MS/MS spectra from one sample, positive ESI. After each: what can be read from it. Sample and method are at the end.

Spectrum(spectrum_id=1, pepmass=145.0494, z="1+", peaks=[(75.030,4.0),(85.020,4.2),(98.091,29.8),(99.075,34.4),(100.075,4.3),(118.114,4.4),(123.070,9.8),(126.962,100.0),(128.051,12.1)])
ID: Tentative composition C6H9O4+. This scan alone may not settle the call. Some main peaks are unassigned, so the spectrum may be mixed. Retention time: 467 s. CE 35.

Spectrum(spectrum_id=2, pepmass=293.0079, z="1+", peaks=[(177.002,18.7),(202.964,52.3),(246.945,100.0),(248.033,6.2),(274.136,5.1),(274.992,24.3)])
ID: Reads as inorganic or metal-containing ion. This scan alone may not settle the call. (p = 0.78). Retention time: 464 s. CE 35.

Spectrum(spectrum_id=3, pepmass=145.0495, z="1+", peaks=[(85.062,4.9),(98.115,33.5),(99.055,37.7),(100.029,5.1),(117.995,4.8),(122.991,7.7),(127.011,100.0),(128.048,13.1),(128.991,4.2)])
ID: Ion formula C6H9O4+; adduct and structure open. Some main peaks are unassigned, so the spectrum may be mixed. Retention time: 462 s. CE 35.

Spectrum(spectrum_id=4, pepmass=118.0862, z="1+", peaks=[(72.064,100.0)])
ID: Tentative composition C5H12NO2+. This scan alone may not settle the call. Some main peaks are unassigned, so the spectrum may be mixed. Retention time: 466 s. CE 35.

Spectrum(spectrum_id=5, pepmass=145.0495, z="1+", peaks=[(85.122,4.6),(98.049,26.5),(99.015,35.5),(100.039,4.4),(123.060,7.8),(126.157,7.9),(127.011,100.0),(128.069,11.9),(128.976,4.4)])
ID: Tentative composition C6H9O4+. This scan alone may not settle the call. Some main peaks are unassigned, so the spectrum may be mixed. Retention time: 463 s. CE 35.

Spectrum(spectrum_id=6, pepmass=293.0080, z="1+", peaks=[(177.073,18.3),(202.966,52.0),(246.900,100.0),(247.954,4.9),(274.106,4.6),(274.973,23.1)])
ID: Reads as inorganic or metal-containing ion. (p = 0.65). Retention time: 462 s. CE 35.

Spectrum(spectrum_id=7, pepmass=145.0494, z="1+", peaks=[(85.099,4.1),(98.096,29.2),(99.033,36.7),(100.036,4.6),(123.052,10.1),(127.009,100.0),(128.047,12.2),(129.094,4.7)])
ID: Tentative composition C6H9O4+. This scan alone may not settle the call. Some main peaks are unassigned, so the spectrum may be mixed. Retention time: 465 s. CE 35.

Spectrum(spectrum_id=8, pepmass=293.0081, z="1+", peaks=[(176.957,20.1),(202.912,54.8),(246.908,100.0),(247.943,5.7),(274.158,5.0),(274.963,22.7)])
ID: Reads as inorganic or metal-containing ion. (p = 0.80). Retention time: 461 s. CE 35.

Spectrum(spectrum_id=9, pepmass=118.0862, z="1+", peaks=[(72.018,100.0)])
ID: Tentative composition C5H12NO2+. This scan alone may not settle the call. Some main peaks are unassigned, so the spectrum may be mixed. Retention time: 462 s. CE 35.

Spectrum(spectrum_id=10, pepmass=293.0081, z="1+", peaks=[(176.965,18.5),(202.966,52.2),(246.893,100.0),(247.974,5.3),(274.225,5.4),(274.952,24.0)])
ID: Reads as inorganic or metal-containing ion. This scan alone may not settle the call. (p = 0.78). Retention time: 468 s. CE 35.

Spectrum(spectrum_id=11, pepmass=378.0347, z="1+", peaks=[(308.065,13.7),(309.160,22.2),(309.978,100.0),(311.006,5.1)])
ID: Reads as inorganic or metal-containing ion. (p = 0.80). Retention time: 461 s. CE 35.

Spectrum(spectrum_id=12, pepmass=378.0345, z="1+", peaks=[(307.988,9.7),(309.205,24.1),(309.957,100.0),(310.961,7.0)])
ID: Reads as inorganic or metal-containing ion. (p = 0.80). Retention time: 465 s. CE 35.

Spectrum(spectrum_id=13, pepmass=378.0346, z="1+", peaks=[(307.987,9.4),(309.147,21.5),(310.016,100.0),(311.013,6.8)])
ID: Reads as inorganic or metal-containing ion. This scan alone may not settle the call. (p = 0.78). Retention time: 463 s. CE 35.

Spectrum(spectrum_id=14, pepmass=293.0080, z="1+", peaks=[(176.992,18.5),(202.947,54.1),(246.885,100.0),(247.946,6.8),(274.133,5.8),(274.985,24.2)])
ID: Reads as inorganic or metal-containing ion. (p = 0.80). Retention time: 466 s. CE 35.

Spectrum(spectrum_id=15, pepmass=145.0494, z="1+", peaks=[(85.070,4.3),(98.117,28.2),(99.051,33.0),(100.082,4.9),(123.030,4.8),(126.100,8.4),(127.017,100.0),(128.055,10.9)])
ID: Tentative composition C6H9O4+. This scan alone may not settle the call. Some main peaks are unassigned, so the spectrum may be mixed. Retention time: 460 s. CE 35.

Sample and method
Listed for the study as a whole: Jatropha curcas, blank sample
Mass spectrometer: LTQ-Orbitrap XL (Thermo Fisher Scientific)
This injection: isolate: KDRI2022_SE15_JC0001; dev stage: stage 1 (female flower-buds); tissue: fruit; organism: Jatropha curcas
Project: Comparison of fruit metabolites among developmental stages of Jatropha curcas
